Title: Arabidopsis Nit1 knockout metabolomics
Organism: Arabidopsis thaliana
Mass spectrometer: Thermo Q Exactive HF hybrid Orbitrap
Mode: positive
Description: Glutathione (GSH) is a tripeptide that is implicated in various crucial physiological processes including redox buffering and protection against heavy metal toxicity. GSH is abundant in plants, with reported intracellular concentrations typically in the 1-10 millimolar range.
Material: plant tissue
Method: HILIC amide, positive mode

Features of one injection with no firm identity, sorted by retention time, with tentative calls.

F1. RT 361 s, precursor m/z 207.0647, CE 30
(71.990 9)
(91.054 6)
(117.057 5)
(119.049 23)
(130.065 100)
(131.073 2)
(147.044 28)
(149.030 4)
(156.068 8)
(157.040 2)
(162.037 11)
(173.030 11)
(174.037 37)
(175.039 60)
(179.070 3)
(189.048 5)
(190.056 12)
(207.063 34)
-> The ion is C11H11O4+. May be an in-source fragment. Much of the strong signal is not assigned to this ion. The spectrum may be mixed.

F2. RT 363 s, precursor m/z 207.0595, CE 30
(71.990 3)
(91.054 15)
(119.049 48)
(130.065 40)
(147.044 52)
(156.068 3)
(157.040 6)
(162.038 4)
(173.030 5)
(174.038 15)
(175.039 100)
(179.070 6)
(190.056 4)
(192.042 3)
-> Tentative composition C10H11N2OS+. A better scan would help confirm this. The spectrum may be mixed.

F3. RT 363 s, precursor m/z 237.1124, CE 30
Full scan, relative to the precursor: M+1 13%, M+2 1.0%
(83.049 16) [C5H7O+ (loss of C8H10O3)]
(85.029 100) [C4H5O2+ (loss of C9H12O2)]
(111.044 9) [C6H7O2+ (loss of C7H10O2)]
(125.060 30) [C7H9O2+ (loss of C6H8O2)]
(125.096 3)
(135.080 37) [C9H11O+ (loss of C4H6O3)]
(147.068 8)
(149.096 5) [C10H13O+ (loss of C3H4O3)]
(151.076 2)
(153.055 11) [C8H9O3+ (loss of C5H8O)]
(153.091 30) [C9H13O2+ (loss of C4H4O2)]
(159.081 9) [C11H11O+ (loss of C2H6O3)]
(160.076 44)
(167.107 3)
(177.091 52) [C11H13O2+ (loss of C2H4O2)]
(179.071 9) [C10H11O3+ (loss of C3H6O)]
(181.050 8) [C9H9O4+ (loss of C4H8)]
(186.078 2)
(191.107 14) [C12H15O2+ (loss of CH2O2)]
(195.102 12) [C11H15O3+ (loss of C2H2O)]
(204.048 6)
(209.117 39) [C12H17O3+ (loss of CO)]
(219.102 40) [C13H15O3+ (loss of H2O)]
(237.112 24) [precursor]
-> Ion C13H17O4+, likely [M+H]+ of C13H16O4; structure open. Estimated probability 0.80.
Candidates for C13H16O4 [M+H]+, with the chance of each: CC1(C)CC(=O)C2=C(C1)OC1OC(=O)CC21C: 0.05; CC1(C)CC(=O)C2=C(C1)OC1(C)OC(=O)CC21: 0.05; not listed: 0.90

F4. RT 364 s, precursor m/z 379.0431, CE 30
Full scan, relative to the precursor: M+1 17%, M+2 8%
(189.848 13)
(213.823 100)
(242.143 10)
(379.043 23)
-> The ion is C15H16KO9+. Another ion of the same compound would help confirm this. Much of the strong signal is not assigned to this ion.

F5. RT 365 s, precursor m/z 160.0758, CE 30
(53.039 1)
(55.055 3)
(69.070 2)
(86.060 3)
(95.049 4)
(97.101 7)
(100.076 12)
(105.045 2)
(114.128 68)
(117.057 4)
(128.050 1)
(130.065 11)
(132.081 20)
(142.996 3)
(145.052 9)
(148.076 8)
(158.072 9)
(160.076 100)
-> The ion is C10H10NO+. May be an in-source fragment. The spectrum may be mixed.

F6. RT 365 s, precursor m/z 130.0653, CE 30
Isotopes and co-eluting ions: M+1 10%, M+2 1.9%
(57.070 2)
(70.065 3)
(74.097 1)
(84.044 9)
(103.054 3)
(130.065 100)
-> The ion is C9H8N+. A better scan would help confirm this.

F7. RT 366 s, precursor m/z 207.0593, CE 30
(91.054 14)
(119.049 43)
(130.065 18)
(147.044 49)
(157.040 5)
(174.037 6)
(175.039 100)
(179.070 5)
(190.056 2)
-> Tentative composition C10H11N2OS+. A better scan would help confirm this. Much of the strong signal is not assigned to this ion. The spectrum may be mixed.

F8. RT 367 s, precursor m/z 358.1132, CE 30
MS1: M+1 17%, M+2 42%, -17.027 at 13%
(119.049 4)
(136.037 6)
(147.044 7) [C9H7O2+]
(175.039 31) [C10H7O3+ (loss of C5H13NO6)]
(178.047 11)
(182.027 3)
(196.058 19)
(207.065 100) [C11H11O4+ (loss of C4H9NO5)]
(358.112 8) [precursor]
-> Tentatively Sinapoyl malate, COc1cc(C=CC(=O)OC(CC(=O)O)C(=O)O)cc(OC)c1O (C15H16O9, [M+NH4]+). Estimated probability 0.54.
Candidates for C15H16O9 [M+NH4]+, with the chance of each: Sinapoyl malate, COc1cc(C=CC(=O)OC(CC(=O)O)C(=O)O)cc(OC)c1O: 0.54; not listed: 0.46

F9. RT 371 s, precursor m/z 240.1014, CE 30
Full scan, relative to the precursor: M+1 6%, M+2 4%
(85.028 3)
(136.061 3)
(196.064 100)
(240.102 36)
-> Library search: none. Candidate ion formulas, none certain: C7H18N3O4S+ (score 0.82, explains 75%). If right, neutral C7H17N3O4S, [M+H]+.

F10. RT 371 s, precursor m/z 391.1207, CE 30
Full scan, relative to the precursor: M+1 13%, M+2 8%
(196.064 100) [C6H14NO4S+ (loss of C6H13NO4S)]
-> [2M+H]+ of C6H13NO4S, probably MES, O=S(=O)(O)CCN1CCOCC1. Another ion of the same compound would help confirm this. Estimated probability 0.88.

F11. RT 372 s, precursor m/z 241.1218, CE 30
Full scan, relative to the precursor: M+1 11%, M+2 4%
(196.064 100) [C6H14NO4S+ (loss of C2H7N)]
-> Tentative composition C8H21N2O4S+. A better scan would help confirm this. Estimated probability 0.76.

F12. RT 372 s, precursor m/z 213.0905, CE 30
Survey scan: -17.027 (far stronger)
(95.049 2)
(141.001 4)
(196.064 100) [C6H14NO4S+ (loss of NH3)]
-> Ion C6H17N2O4S+, likely [M+H]+ of C6H16N2O4S; structure open. Estimated probability 0.75.
Candidates for C6H13NO4S [M+NH4]+, with the chance of each: MES, O=S(=O)(O)CCN1CCOCC1: 0.16; not listed: 0.84

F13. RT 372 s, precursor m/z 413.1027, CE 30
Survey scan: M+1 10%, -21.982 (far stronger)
(218.046 100) [C6H13NNaO4S+ (loss of C6H13NO4S)]
-> [2M+Na]+ of C6H13NO4S; a weak lead is MES, O=S(=O)(O)CCN1CCOCC1 or something close to it. Another ion of the same compound would help confirm this. Estimated probability 0.66.

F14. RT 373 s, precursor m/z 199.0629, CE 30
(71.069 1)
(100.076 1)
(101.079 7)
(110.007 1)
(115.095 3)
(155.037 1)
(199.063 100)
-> The ion is C6H13FNO3S+. The selected precursor is its M+1 isotope peak.

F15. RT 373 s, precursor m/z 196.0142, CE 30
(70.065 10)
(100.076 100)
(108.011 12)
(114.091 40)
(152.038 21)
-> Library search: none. No confident formula. The spectrum may be mixed.

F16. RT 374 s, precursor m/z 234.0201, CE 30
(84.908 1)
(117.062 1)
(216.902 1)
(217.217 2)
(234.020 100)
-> The ion is C6H13KNO4S+. Another ion of the same compound would help confirm this.
